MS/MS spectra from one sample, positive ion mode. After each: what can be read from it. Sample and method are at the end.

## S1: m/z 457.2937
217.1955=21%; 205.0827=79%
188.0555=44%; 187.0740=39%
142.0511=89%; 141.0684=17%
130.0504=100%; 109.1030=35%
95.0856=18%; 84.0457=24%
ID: Ion formula probably C23H41N2O7+. RT = 5.7 min.
Peak formulas, by exact mass: 84.0457: C4H6NO+ | 95.0856: C7H11+ | 109.1030: C8H13+ | 130.0504: C5H8NO3+ | 142.0511: C6H8NO3+ | 187.0740: C7H11N2O4+ | 188.0555: C7H10NO5+ | 205.0827: C7H13N2O5+ | 217.1955: C16H25+

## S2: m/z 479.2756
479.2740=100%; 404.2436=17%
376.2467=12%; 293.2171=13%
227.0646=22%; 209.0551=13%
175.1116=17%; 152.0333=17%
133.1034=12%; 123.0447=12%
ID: Neutral losses: C2H5NO2 to 404.2436. RT = 5.7 min

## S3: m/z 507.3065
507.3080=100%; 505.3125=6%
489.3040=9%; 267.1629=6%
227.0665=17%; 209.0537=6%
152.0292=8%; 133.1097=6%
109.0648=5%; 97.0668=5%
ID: Likely formula C25H44N2O7 ([M+Na]+, ion C25H44N2NaO7+). Likely class: Carboxylic acids and derivatives. This scan alone may not settle the call. RT = 5.7 min.
Candidates for C25H44N2O7 [M+Na]+, with the chance of each: O=CCCCCCCCCCCCCCCCCC(=O)NC(CCC(=O)NCC(=O)O)C(=O)O (35%) | something else (65%)
Peak formulas, by exact mass: 109.0648: C7H9O+ | 209.0537: C7H10N2NaO4+ | 507.3080: C25H44N2NaO7+ (precursor)

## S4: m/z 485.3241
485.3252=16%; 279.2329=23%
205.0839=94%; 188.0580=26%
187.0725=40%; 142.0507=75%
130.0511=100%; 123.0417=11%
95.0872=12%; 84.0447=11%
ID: Tentatively O=CCCCCCCCCCCCCCCCCC(=O)NC(CCC(=O)NCC(=O)O)C(=O)O or a related isomer (C25H44N2O7, [M+H]+). Likely class: Carboxylic acids and derivatives. RT = 5.8 min.
Candidates for C25H44N2O7 [M+H]+, with the chance of each: O=CCCCCCCCCCCCCCCCCC(=O)NC(CCC(=O)NCC(=O)O)C(=O)O (40%) | something else (60%)
Peak formulas, by exact mass: 84.0447: C4H6NO+ | 95.0872: C7H11+ | 130.0511: C5H8NO3+ | 142.0507: C6H8NO3+ | 187.0725: C7H11N2O4+ | 188.0580: C7H10NO5+ | 205.0839: C7H13N2O5+ | 279.2329: C18H31O2+ | 485.3252: C25H45N2O7+ (precursor)

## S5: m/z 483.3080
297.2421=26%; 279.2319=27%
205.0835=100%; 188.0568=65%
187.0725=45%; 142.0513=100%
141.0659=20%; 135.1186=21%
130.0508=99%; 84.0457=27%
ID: Likely formula C25H42N2O7 ([M+H]+, ion C25H43N2O7+). Likely class: Carboxylic acids and derivatives. RT = 5.8 min.
Peak formulas, by exact mass: 84.0457: C4H6NO+ | 130.0508: C5H8NO3+ | 135.1186: C10H15+ | 141.0659: C6H9N2O2+ | 142.0513: C6H8NO3+ | 187.0725: C7H11N2O4+ | 188.0568: C7H10NO5+ | 205.0835: C7H13N2O5+

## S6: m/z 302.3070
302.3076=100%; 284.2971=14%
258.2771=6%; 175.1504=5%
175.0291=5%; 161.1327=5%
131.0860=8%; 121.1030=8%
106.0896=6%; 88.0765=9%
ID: The ion is C18H40NO2+. RT = 5.9 min

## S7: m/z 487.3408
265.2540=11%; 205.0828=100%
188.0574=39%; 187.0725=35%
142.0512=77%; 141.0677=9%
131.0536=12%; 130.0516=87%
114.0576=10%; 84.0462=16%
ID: Likely formula C25H46N2O7 ([M+H]+, ion C25H47N2O7+). RT = 6.0 min.
Candidates for C25H46N2O7 [M+H]+, with the chance of each: CCCCCCC(O)CCCCCCCCCCC(=O)NC(CCC(=O)NCC(=O)O)C(=O)O (in silico) (17%) | something else (83%)
Peak formulas, by exact mass: 130.0516: C5H8NO3+ | 141.0677: C6H9N2O2+ | 142.0512: C6H8NO3+ | 187.0725: C7H11N2O4+ | 188.0574: C7H10NO5+ | 205.0828: C7H13N2O5+ | 265.2540: C18H33O+

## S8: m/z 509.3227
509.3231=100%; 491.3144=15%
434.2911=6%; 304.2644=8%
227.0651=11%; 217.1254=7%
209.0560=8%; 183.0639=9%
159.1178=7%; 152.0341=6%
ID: Likely formula C25H46N2O7 ([M+Na]+, ion C25H46N2NaO7+). This scan alone may not settle the call. RT = 6.0 min.
Peak formulas, by exact mass: 152.0341: C7H6NO3+ | 159.1178: C12H15+ | 183.0639: C7H12NaO4+ | 217.1254: C14H17O2+ | 227.0651: C7H12N2NaO5+ | 434.2911: C23H41NNaO5+ (loss of C2H5NO2) | 491.3144: C25H44N2NaO6+ (loss of H2O) | 509.3231: C25H46N2NaO7+ (precursor)

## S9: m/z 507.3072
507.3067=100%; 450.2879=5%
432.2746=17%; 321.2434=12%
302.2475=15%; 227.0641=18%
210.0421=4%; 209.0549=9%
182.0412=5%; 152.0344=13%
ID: Likely formula C25H44N2O7 ([M+Na]+, ion C25H44N2NaO7+). Likely class: Carboxylic acids and derivatives. This scan alone may not settle the call. RT = 6.0 min.
Candidates for C25H44N2O7 [M+Na]+, with the chance of each: O=CCCCCCCCCCCCCCCCCC(=O)NC(CCC(=O)NCC(=O)O)C(=O)O (39%) | something else (61%)
Peak formulas, by exact mass: 152.0344: C7H6NO3+ | 209.0549: C7H10N2NaO4+ | 210.0421: C9H8NO5+ | 227.0641: C7H12N2NaO5+ | 302.2475: C18H33NNaO+ | 432.2746: C23H39NNaO5+ (loss of C2H5NO2) | 507.3067: C25H44N2NaO7+ (precursor)

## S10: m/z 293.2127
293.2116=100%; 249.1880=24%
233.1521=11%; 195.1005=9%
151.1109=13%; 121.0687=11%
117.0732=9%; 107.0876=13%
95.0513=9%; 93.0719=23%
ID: The ion is C18H29O3+. RT = 6.2 min

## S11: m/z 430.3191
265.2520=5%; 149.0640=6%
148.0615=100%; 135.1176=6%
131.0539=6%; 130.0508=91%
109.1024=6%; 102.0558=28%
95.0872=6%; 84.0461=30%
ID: Tentatively 2-(12-hydroxyoctadecanoylamino)pentanedioic acid, CCCCCCC(O)CCCCCCCCCCC(=O)NC(CCC(=O)O)C(=O)O or a related isomer (C23H43NO6, [M+H]+). RT = 6.2 min.
Candidates for C23H43NO6 [M+H]+, with the chance of each: 2-(12-hydroxyoctadecanoylamino)pentanedioic acid, CCCCCCC(O)CCCCCCCCCCC(=O)NC(CCC(=O)O)C(=O)O (33%) | 3-hydroxyoctadecanoyl glutamic acid, CCCCCCCCCCCCCCCC(O)CC(=O)NC(CCC(=O)O)C(=O)O (in silico) (6%) | something else (61%)
Peak formulas, by exact mass: 84.0461: C4H6NO+ | 95.0872: C7H11+ | 102.0558: C4H8NO2+ | 109.1024: C8H13+ | 130.0508: C5H8NO3+ | 135.1176: C10H15+ | 148.0615: C5H10NO4+

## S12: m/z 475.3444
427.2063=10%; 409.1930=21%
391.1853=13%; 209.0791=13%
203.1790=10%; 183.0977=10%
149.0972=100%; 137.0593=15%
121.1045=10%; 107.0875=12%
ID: Ion formula probably C29H47O5+. RT = 6.4 min.
Peak formulas, by exact mass: 149.0972: C10H13O+

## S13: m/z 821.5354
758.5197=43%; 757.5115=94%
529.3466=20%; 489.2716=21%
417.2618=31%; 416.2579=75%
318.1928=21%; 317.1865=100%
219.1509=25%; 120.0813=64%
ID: By mass alone: 120.0813 C8H10N+. RT = 6.6 min

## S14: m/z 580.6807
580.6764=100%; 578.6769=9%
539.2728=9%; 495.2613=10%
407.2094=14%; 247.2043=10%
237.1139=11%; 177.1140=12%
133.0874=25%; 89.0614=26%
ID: By mass alone: 133.0874 C6H13O3+, 89.0614 C4H9O2+. RT = 6.8 min

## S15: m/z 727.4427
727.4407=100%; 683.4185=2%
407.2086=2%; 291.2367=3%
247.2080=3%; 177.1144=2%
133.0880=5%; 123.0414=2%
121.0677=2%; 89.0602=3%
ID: By mass alone: 89.0602 C4H9O2+. RT = 6.9 min

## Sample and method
Sample origin: Ceratotherium simum simum
Instrument: maXis
Preparation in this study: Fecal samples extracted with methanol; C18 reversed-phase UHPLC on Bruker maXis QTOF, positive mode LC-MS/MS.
Extract: methanol
Material: feces
Method: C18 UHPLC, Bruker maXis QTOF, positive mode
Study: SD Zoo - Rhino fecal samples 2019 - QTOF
Tags: rhino, transition, fecal metabolome
Repository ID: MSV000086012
